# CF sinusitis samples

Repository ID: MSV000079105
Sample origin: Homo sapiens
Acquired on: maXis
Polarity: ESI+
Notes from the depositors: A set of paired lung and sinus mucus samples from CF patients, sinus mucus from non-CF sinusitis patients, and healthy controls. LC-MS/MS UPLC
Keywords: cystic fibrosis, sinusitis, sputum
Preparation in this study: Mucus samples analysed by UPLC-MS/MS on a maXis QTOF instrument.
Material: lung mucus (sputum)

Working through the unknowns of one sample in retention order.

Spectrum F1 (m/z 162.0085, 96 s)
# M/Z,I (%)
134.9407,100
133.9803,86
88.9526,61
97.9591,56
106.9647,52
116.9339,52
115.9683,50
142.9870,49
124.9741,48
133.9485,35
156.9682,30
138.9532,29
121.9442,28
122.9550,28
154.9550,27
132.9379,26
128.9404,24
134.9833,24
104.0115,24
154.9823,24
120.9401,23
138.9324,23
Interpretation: Reads as inorganic or metal-containing ion.

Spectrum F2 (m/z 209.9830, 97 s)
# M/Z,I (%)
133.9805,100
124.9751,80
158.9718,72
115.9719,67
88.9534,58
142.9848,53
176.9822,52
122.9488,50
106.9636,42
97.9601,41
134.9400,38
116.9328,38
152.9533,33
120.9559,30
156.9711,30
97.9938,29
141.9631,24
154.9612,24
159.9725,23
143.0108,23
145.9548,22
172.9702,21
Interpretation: Reads as inorganic or metal-containing ion.

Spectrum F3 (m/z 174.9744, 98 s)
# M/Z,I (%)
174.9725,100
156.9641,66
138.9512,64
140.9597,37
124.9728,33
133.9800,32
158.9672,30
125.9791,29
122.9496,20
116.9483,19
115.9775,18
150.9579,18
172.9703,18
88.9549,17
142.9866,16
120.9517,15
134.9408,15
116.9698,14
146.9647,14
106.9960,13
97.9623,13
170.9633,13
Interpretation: Reads as inorganic or metal-containing ion.

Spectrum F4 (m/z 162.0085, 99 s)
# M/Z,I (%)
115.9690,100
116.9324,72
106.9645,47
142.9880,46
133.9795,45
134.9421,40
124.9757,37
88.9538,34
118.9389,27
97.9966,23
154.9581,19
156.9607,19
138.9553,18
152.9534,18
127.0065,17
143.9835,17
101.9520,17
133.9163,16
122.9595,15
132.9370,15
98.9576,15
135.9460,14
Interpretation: Reads as inorganic or metal-containing ion.

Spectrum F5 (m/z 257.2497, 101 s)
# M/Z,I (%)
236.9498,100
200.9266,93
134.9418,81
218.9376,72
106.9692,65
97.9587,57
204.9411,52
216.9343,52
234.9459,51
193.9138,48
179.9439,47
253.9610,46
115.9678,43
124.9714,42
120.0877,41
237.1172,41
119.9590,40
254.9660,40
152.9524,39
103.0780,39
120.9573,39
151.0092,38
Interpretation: Ion formula probably C16H33O2+. Some main peaks are unassigned, so the spectrum may be mixed.

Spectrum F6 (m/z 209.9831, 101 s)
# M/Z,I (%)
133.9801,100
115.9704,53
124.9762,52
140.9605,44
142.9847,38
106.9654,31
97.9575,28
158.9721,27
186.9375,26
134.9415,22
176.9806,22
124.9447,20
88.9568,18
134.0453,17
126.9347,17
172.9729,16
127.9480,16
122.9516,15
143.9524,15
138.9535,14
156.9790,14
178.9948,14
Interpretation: Reads as inorganic or metal-containing ion.

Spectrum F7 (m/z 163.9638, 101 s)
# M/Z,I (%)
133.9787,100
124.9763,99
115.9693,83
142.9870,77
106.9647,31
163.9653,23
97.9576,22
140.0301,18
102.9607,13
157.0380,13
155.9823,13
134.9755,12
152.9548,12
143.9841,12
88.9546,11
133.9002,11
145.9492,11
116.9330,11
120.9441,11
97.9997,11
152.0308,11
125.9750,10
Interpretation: Reads as inorganic or metal-containing ion.

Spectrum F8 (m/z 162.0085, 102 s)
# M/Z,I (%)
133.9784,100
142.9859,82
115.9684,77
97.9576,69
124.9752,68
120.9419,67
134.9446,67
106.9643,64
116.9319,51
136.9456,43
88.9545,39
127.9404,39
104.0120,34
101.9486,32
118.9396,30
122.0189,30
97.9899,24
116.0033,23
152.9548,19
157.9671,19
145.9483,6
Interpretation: Reads as inorganic or metal-containing ion.

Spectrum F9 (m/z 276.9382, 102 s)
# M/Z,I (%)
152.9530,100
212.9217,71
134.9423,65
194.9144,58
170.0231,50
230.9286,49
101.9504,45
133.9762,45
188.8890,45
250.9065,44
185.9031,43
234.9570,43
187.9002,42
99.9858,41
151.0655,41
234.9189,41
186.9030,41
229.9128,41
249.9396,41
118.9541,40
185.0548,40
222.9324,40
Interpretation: Reads as inorganic or metal-containing ion.

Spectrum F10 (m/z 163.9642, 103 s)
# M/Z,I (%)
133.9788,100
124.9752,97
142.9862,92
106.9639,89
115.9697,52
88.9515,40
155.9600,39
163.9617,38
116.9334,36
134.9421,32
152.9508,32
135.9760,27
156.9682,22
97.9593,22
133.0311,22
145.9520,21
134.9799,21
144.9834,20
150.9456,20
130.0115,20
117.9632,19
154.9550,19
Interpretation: Reads as inorganic or metal-containing ion.

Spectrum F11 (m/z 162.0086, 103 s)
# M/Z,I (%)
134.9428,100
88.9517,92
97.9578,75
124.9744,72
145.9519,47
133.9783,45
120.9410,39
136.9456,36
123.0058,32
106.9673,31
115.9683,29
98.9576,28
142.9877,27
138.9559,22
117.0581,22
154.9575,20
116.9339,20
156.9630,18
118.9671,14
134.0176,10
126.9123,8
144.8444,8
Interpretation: Reads as inorganic or metal-containing ion.

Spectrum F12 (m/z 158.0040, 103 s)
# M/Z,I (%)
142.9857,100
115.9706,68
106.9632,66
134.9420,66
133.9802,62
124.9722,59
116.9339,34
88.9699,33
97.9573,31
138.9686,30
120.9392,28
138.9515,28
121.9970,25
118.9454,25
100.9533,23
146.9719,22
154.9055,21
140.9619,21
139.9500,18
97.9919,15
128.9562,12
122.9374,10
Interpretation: Reads as inorganic or metal-containing ion.

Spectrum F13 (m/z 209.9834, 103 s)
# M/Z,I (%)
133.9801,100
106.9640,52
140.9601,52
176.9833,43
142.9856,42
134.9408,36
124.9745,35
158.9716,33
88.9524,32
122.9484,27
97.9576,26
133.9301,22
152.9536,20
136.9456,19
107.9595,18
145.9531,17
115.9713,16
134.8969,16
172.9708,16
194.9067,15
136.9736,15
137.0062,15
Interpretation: Reads as inorganic or metal-containing ion.

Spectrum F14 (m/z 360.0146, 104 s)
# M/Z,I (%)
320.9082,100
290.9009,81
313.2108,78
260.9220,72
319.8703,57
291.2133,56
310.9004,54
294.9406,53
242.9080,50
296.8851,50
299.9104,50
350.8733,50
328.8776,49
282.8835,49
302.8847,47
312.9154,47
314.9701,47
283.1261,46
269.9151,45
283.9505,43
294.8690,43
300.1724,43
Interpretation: Reads as inorganic or metal-containing ion.

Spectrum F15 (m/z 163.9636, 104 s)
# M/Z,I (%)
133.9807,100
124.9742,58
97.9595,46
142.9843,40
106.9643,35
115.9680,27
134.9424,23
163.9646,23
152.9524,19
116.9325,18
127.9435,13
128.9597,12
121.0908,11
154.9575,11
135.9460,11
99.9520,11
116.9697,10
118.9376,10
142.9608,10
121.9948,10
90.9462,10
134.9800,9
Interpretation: Reads as inorganic or metal-containing ion.

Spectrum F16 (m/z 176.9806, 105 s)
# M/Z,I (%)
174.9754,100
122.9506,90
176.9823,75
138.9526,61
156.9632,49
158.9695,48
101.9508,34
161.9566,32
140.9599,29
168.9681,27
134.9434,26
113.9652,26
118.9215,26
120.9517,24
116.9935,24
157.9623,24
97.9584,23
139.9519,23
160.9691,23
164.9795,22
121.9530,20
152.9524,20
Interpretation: Reads as inorganic or metal-containing ion.

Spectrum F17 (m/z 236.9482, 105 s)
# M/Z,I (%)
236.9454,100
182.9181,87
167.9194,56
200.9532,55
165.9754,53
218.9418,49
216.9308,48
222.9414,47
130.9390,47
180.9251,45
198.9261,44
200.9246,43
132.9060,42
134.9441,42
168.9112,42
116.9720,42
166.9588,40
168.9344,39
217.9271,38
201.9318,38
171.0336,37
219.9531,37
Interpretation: Reads as inorganic or metal-containing ion.

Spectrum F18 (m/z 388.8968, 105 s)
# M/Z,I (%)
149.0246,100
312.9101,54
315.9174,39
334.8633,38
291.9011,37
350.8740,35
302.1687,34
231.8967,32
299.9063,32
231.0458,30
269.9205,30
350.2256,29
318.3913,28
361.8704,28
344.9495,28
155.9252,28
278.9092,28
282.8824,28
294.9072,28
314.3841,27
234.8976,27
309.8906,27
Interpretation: Reads as inorganic or metal-containing ion.

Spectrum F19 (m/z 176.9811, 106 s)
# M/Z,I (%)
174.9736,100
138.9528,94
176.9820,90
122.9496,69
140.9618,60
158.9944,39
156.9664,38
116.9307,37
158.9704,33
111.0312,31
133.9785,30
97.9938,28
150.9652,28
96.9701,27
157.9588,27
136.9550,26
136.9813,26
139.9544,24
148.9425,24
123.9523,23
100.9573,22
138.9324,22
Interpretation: Reads as inorganic or metal-containing ion.

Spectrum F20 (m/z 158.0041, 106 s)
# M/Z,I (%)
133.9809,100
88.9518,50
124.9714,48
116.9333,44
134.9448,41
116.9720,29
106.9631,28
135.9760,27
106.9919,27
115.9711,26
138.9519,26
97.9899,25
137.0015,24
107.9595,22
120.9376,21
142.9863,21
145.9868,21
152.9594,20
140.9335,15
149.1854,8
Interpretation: Reads as inorganic or metal-containing ion.

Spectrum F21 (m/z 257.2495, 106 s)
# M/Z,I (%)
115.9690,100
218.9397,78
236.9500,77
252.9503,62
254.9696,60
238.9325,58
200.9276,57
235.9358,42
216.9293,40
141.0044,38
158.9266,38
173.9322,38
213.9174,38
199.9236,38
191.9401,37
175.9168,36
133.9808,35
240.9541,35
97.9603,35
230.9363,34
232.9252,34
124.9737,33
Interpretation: Ion formula probably C16H33O2+. Some main peaks are unassigned, so the spectrum may be mixed.

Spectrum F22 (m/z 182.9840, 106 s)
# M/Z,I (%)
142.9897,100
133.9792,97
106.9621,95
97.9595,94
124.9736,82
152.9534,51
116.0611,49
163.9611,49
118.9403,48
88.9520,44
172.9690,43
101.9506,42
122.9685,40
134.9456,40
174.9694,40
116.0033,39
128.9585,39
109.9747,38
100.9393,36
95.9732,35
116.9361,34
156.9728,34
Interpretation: Reads as inorganic or metal-containing ion.
